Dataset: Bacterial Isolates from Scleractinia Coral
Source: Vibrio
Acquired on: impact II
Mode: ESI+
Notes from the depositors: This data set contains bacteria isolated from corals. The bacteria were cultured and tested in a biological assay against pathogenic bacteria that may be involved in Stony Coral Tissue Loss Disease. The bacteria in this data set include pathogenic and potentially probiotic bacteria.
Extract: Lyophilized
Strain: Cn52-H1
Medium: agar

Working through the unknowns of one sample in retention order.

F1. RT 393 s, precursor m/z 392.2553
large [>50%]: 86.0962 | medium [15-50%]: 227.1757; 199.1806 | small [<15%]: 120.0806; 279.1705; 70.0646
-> [M+H]+ of C21H33N3O4; a weak lead is Leu-Leu-Phe, CC(C)CC(N)C(=O)NC(CC(C)C)C(=O)NC(Cc1ccccc1)C(=O)O or something close to it. Confidence 0.52.
Fragment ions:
70.0646 C4H8N+
86.0962 C5H12N+
120.0806 C8H10N+
199.1806 C11H23N2O+ (loss of C10H11NO3)
227.1757 C12H23N2O2+ (loss of C9H11NO2)
279.1705 C15H23N2O3+ (loss of C6H11NO)
Structure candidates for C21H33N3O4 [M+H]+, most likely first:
Leu-Leu-Phe, CC(C)CC(N)C(=O)NC(CC(C)C)C(=O)NC(Cc1ccccc1)C(=O)O: 0.21
Ile-Leu-Phe, CCC(C)C(N)C(=O)NC(CC(C)C)C(=O)NC(Cc1ccccc1)C(=O)O: 0.05
Leu-Ile-Phe, CCC(C)C(NC(=O)C(N)CC(C)C)C(=O)NC(Cc1ccccc1)C(=O)O: 0.05
Ile-Ile-Phe, CCC(C)C(N)C(=O)NC(C(=O)NC(Cc1ccccc1)C(=O)O)C(C)CC: 0.04
other: 0.65

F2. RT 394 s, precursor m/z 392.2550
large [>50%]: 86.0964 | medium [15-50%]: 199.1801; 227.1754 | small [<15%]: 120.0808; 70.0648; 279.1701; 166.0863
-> [M+H]+ of C21H33N3O4; a weak lead is Leu-Leu-Phe, CC(C)CC(N)C(=O)NC(CC(C)C)C(=O)NC(Cc1ccccc1)C(=O)O or something close to it. Confidence 0.52.
Fragment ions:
70.0648 C4H8N+
86.0964 C5H12N+
120.0808 C8H10N+
166.0863 C9H12NO2+
199.1801 C11H23N2O+ (loss of C10H11NO3)
227.1754 C12H23N2O2+ (loss of C9H11NO2)
279.1701 C15H23N2O3+ (loss of C6H11NO)
Structure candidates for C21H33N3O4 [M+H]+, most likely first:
Leu-Leu-Phe, CC(C)CC(N)C(=O)NC(CC(C)C)C(=O)NC(Cc1ccccc1)C(=O)O: 0.21
Ile-Leu-Phe, CCC(C)C(N)C(=O)NC(CC(C)C)C(=O)NC(Cc1ccccc1)C(=O)O: 0.05
Leu-Ile-Phe, CCC(C)C(NC(=O)C(N)CC(C)C)C(=O)NC(Cc1ccccc1)C(=O)O: 0.05
Ile-Ile-Phe, CCC(C)C(N)C(=O)NC(C(=O)NC(Cc1ccccc1)C(=O)O)C(C)CC: 0.04
other: 0.65

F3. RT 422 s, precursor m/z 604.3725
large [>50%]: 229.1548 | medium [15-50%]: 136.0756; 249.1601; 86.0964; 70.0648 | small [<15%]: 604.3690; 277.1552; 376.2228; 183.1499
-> [M+H]+ of C31H49N5O7; a weak lead is CCC(C)C(NC(=O)C(N)Cc1ccc(O)cc1)C(=O)NC(C(=O)N1CCCC1C(=O)NC(CC(C)C)C(=O)O)C(C)C or something close to it. Confidence 0.52.
Fragment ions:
70.0648 C4H8N+
86.0964 C5H12N+
136.0756 C8H10NO+
229.1548 C11H21N2O3+
249.1601 C14H21N2O2+
277.1552 C15H21N2O3+
376.2228 C20H30N3O4+
604.3690 C31H50N5O7+ precursor
Structure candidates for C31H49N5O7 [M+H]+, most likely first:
CCC(C)C(NC(=O)C(N)Cc1ccc(O)cc1)C(=O)NC(C(=O)N1CCCC1C(=O)NC(CC(C)C)C(=O)O)C(C)C: 0.10
other: 0.90

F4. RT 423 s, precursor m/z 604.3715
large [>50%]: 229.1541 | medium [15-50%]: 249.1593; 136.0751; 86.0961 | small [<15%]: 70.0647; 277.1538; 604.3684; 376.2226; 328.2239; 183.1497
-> [M+H]+ of C31H49N5O7; a weak lead is CCC(C)C(NC(=O)C(N)Cc1ccc(O)cc1)C(=O)NC(C(=O)N1CCCC1C(=O)NC(CC(C)C)C(=O)O)C(C)C or something close to it. Class: Polypeptides. Confidence 0.52.
Fragment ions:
70.0647 C4H8N+
86.0961 C5H12N+
136.0751 C8H10NO+
229.1541 C11H21N2O3+
249.1593 C14H21N2O2+
277.1538 C15H21N2O3+
376.2226 C20H30N3O4+
604.3684 C31H50N5O7+ precursor
Structure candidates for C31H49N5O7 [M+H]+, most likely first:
CCC(C)C(NC(=O)C(N)Cc1ccc(O)cc1)C(=O)NC(C(=O)N1CCCC1C(=O)NC(CC(C)C)C(=O)O)C(C)C: 0.10
other: 0.90

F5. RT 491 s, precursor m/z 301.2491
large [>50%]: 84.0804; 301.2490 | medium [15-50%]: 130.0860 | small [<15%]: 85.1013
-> [M+H]+ of C16H32N2O3; a weak lead is Lys-C10:0, CCCCCCCCCC(=O)NC(CCCCN)C(=O)O or something close to it. Class: Carboxylic acids and derivatives. Confidence 0.68.
Fragment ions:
84.0804 C5H10N+
85.1013 C6H13+
130.0860 C6H12NO2+ (loss of C10H21NO)
301.2490 C16H33N2O3+ precursor
Structure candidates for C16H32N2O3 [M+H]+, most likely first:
Lys-C10:0, CCCCCCCCCC(=O)NC(CCCCN)C(=O)O: 0.19
C10:0 N-Acyl Lysine, CCCCCCCCCC(=O)NCCCCC(N)C(=O)O: 0.05
other: 0.76

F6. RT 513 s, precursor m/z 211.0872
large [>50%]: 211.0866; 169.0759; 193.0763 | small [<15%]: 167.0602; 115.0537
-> Likely 1-acetyl beta carboline, CC(=O)c1nccc2c1[nH]c1ccccc12 (C13H10N2O, [M+H]+). Confidence 0.74.
Fragment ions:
115.0537 C9H7+ (loss of C4H4N2O)
167.0602 C11H7N2+ (loss of C2H4O)
169.0759 C11H9N2+ (loss of C2H2O)
193.0763 C13H9N2+ (loss of H2O)
211.0866 C13H11N2O+ precursor
Structure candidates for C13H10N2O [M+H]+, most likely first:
1-acetyl beta carboline, CC(=O)c1nccc2c1[nH]c1ccccc12: 0.74
1-(3H-benzo[e]benzimidazol-2-yl)ethanone, CC(=O)c1nc2c(ccc3ccccc32)[nH]1: 0.05
other: 0.21

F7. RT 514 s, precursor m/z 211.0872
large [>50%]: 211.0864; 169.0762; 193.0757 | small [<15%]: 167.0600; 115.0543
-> Likely 1-acetyl beta carboline, CC(=O)c1nccc2c1[nH]c1ccccc12 (C13H10N2O, [M+H]+). Confidence 0.74.
Fragment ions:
115.0543 C9H7+ (loss of C4H4N2O)
167.0600 C11H7N2+ (loss of C2H4O)
169.0762 C11H9N2+ (loss of C2H2O)
193.0757 C13H9N2+ (loss of H2O)
211.0864 C13H11N2O+ precursor
Structure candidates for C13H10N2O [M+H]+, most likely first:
1-acetyl beta carboline, CC(=O)c1nccc2c1[nH]c1ccccc12: 0.74
1-(3H-benzo[e]benzimidazol-2-yl)ethanone, CC(=O)c1nc2c(ccc3ccccc32)[nH]1: 0.05
other: 0.21

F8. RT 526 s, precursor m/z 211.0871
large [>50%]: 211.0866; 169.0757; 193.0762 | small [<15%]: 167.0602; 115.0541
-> Likely 1-acetyl beta carboline, CC(=O)c1nccc2c1[nH]c1ccccc12 (C13H10N2O, [M+H]+). Confidence 0.74.
Fragment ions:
115.0541 C9H7+ (loss of C4H4N2O)
167.0602 C11H7N2+ (loss of C2H4O)
169.0757 C11H9N2+ (loss of C2H2O)
193.0762 C13H9N2+ (loss of H2O)
211.0866 C13H11N2O+ precursor
Structure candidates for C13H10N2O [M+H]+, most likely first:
1-acetyl beta carboline, CC(=O)c1nccc2c1[nH]c1ccccc12: 0.74
1-(3H-benzo[e]benzimidazol-2-yl)ethanone, CC(=O)c1nc2c(ccc3ccccc32)[nH]1: 0.05
other: 0.21

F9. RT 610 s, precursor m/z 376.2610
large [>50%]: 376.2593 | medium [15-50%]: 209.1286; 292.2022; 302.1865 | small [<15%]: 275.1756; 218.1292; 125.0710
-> Tentatively CC(C)(C)C(=O)Nc1cc(NC(=O)C(C)(C)C)cc(NC(=O)C(C)(C)C)c1 (C21H33N3O3, [M+H]+). Confidence 0.68.
Fragment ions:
125.0710 C6H9N2O+
209.1286 C11H17N2O2+ (loss of C10H17NO)
218.1292 C12H16N3O+ (loss of C9H18O2)
275.1756 C16H23N2O2+ (loss of C5H11NO)
292.2022 C16H26N3O2+ (loss of C5H8O)
302.1865 C17H24N3O2+ (loss of C4H10O)
376.2593 C21H34N3O3+ precursor
Structure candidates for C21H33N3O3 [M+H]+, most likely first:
CC(C)(C)C(=O)Nc1cc(NC(=O)C(C)(C)C)cc(NC(=O)C(C)(C)C)c1: 0.68
other: 0.32

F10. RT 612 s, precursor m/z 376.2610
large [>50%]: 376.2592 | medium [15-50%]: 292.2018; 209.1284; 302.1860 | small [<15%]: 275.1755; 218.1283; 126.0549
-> Tentatively CC(C)(C)C(=O)Nc1cc(NC(=O)C(C)(C)C)cc(NC(=O)C(C)(C)C)c1 (C21H33N3O3, [M+H]+). Class: Benzene and substituted derivatives. Confidence 0.68.
Fragment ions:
126.0549 C6H8NO2+
209.1284 C11H17N2O2+ (loss of C10H17NO)
218.1283 C12H16N3O+ (loss of C9H18O2)
275.1755 C16H23N2O2+ (loss of C5H11NO)
292.2018 C16H26N3O2+ (loss of C5H8O)
302.1860 C17H24N3O2+ (loss of C4H10O)
376.2592 C21H34N3O3+ precursor
Structure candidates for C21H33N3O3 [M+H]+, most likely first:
CC(C)(C)C(=O)Nc1cc(NC(=O)C(C)(C)C)cc(NC(=O)C(C)(C)C)c1: 0.68
other: 0.32

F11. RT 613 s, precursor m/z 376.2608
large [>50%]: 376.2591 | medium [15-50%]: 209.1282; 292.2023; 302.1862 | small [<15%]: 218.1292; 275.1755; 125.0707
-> Tentatively CC(C)(C)C(=O)Nc1cc(NC(=O)C(C)(C)C)cc(NC(=O)C(C)(C)C)c1 (C21H33N3O3, [M+H]+). Class: Benzene and substituted derivatives. Confidence 0.68.
Fragment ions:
125.0707 C6H9N2O+
209.1282 C11H17N2O2+ (loss of C10H17NO)
218.1292 C12H16N3O+ (loss of C9H18O2)
275.1755 C16H23N2O2+ (loss of C5H11NO)
292.2023 C16H26N3O2+ (loss of C5H8O)
302.1862 C17H24N3O2+ (loss of C4H10O)
376.2591 C21H34N3O3+ precursor
Structure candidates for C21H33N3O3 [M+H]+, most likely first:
CC(C)(C)C(=O)Nc1cc(NC(=O)C(C)(C)C)cc(NC(=O)C(C)(C)C)c1: 0.68
other: 0.32

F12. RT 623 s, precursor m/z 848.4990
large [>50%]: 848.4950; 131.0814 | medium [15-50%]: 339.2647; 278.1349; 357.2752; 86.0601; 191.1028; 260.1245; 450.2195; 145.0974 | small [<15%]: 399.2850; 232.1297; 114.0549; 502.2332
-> C38H70N7O14+; most likely C38H69N7O14 as [M+H]+. No structure assigned. Confidence 0.88.
Fragment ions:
86.0601 C4H8NO+
114.0549 C5H8NO2+
131.0814 C5H11N2O2+
145.0974 C6H13N2O2+
339.2647 C19H35N2O3+
502.2332 C17H36N5O12+
848.4950 C38H70N7O14+ precursor
Structure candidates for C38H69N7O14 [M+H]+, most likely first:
CCCCCCCCCCCC(O)CC(=O)NC(CCCN(O)C(C)=O)C(=O)NC(CCCN(O)C(C)=O)C(=O)NC(CO)C(=O)NC(CCCN(O)C(C)=O)C(=O)O (in silico): 0.20
other: 0.80

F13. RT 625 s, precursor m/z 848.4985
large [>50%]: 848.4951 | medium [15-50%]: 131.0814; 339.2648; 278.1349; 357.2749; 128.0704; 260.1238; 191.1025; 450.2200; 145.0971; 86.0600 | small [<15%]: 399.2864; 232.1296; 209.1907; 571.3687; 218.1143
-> C38H70N7O14+; most likely C38H69N7O14 as [M+H]+. No structure assigned. Confidence 0.89.
Fragment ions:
86.0600 C4H8NO+
128.0704 C6H10NO2+
131.0814 C5H11N2O2+
145.0971 C6H13N2O2+
191.1025 C7H15N2O4+
209.1907 C14H25O+
218.1143 C9H12N7+
260.1238 C10H18N3O5+
339.2648 C19H35N2O3+
848.4951 C38H70N7O14+ precursor
Structure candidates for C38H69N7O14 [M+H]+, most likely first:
CCCCCCCCCCCC(O)CC(=O)NC(CCCN(O)C(C)=O)C(=O)NC(CCCN(O)C(C)=O)C(=O)NC(CO)C(=O)NC(CCCN(O)C(C)=O)C(=O)O (in silico): 0.20
other: 0.80

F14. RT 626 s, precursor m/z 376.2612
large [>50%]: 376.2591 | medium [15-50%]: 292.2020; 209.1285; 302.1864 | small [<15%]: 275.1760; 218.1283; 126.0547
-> Tentatively CC(C)(C)C(=O)Nc1cc(NC(=O)C(C)(C)C)cc(NC(=O)C(C)(C)C)c1 (C21H33N3O3, [M+H]+). Confidence 0.68.
Fragment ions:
126.0547 C6H8NO2+
209.1285 C11H17N2O2+ (loss of C10H17NO)
218.1283 C12H16N3O+ (loss of C9H18O2)
275.1760 C16H23N2O2+ (loss of C5H11NO)
292.2020 C16H26N3O2+ (loss of C5H8O)
302.1864 C17H24N3O2+ (loss of C4H10O)
376.2591 C21H34N3O3+ precursor
Structure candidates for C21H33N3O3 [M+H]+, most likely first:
CC(C)(C)C(=O)Nc1cc(NC(=O)C(C)(C)C)cc(NC(=O)C(C)(C)C)c1: 0.68
other: 0.32

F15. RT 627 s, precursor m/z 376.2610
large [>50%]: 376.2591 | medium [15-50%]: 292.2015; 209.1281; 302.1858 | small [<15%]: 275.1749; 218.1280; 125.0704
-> Tentatively CC(C)(C)C(=O)Nc1cc(NC(=O)C(C)(C)C)cc(NC(=O)C(C)(C)C)c1 (C21H33N3O3, [M+H]+). Class: Benzene and substituted derivatives. Confidence 0.68.
Fragment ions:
125.0704 C6H9N2O+
209.1281 C11H17N2O2+ (loss of C10H17NO)
218.1280 C12H16N3O+ (loss of C9H18O2)
275.1749 C16H23N2O2+ (loss of C5H11NO)
292.2015 C16H26N3O2+ (loss of C5H8O)
302.1858 C17H24N3O2+ (loss of C4H10O)
376.2591 C21H34N3O3+ precursor
Structure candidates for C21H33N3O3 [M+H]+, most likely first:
CC(C)(C)C(=O)Nc1cc(NC(=O)C(C)(C)C)cc(NC(=O)C(C)(C)C)c1: 0.68
other: 0.32

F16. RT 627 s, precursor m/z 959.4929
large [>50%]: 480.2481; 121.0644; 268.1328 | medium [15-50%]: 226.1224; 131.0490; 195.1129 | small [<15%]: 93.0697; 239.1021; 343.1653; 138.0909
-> Ion formula probably C42H82NaO18P2+. This ion alone may not settle the call. Confidence 0.51.
Fragment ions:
93.0697 C7H9+
121.0644 C8H9O+
131.0490 C9H7O+

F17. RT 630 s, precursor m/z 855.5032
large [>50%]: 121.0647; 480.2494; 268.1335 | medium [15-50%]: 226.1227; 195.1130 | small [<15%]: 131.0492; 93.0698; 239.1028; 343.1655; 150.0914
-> Fragments with one fitting formula: 121.0647 C8H9O+, 93.0698 C7H9+.

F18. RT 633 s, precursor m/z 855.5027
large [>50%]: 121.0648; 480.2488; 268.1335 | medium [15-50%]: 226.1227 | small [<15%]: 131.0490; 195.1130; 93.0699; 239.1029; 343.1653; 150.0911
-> Fragments with one fitting formula: 121.0648 C8H9O+, 93.0699 C7H9+.

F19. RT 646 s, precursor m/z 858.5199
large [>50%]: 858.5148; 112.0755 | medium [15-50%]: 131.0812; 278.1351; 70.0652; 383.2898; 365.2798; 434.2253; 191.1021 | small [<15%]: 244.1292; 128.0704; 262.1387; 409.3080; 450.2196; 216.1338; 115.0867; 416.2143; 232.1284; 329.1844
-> Ion formula probably C40H72N7O13+. Confidence 0.54.
Fragment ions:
70.0652 C4H8N+
112.0755 C6H10NO+
115.0867 C5H11N2O+
128.0704 C6H10NO2+
131.0812 C5H11N2O2+
191.1021 C7H15N2O4+
216.1338 C9H18N3O3+
232.1284 C9H18N3O4+
262.1387 C10H20N3O5+
365.2798 C21H37N2O3+
416.2143 C17H30N5O7+
858.5148 C40H72N7O13+ precursor

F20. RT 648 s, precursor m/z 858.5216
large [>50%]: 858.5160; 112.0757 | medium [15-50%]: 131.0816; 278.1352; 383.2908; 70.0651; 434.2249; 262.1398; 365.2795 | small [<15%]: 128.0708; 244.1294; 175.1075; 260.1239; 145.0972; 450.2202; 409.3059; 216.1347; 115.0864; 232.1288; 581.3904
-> Ion formula probably C40H72N7O13+. Confidence 0.54.
Fragment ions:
70.0651 C4H8N+
112.0757 C6H10NO+
115.0864 C5H11N2O+
128.0708 C6H10NO2+
131.0816 C5H11N2O2+
145.0972 C6H13N2O2+
175.1075 C7H15N2O3+
216.1347 C9H18N3O3+
232.1288 C9H18N3O4+
260.1239 C10H18N3O5+
365.2795 C21H37N2O3+
434.2249 C17H32N5O8+
858.5160 C40H72N7O13+ precursor

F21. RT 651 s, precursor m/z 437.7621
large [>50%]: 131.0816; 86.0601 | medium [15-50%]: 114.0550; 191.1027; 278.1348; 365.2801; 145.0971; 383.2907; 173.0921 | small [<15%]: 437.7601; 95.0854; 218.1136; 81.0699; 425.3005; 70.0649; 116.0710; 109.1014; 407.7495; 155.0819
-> Fragments with one fitting formula: 173.0921 C7H13N2O3+, 145.0971 C6H13N2O2+, 131.0816 C5H11N2O2+, 116.0710 C5H10NO2+, 114.0550 C5H8NO2+, 109.1014 C8H13+, 95.0854 C7H11+, 86.0601 C4H8NO+, 81.0699 C6H9+, 70.0649 C4H8N+.

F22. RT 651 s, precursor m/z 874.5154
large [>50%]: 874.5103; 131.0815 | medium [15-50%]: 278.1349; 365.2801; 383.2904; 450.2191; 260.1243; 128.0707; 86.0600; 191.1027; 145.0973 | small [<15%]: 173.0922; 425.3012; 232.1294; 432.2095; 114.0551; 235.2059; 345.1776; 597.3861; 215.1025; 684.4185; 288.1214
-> Ion formula probably C40H72N7O14+. Confidence 0.59.
Fragment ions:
86.0600 C4H8NO+
114.0551 C5H8NO2+
128.0707 C6H10NO2+
131.0815 C5H11N2O2+
145.0973 C6H13N2O2+
173.0922 C7H13N2O3+
191.1027 C7H15N2O4+
215.1025 C9H15N2O4+
235.2059 C16H27O+
365.2801 C21H37N2O3+
432.2095 C17H30N5O8+
874.5103 C40H72N7O14+ precursor
Structure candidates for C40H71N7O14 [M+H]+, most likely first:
CCCCCCC=CCCCCCC(O)CC(=O)NC(CCCN(O)C(C)=O)C(=O)NC(CCCN(O)C(C)=O)C(=O)NC(CO)C(=O)NC(CCCN(O)C(C)=O)C(=O)O (in silico): 0.12
other: 0.88
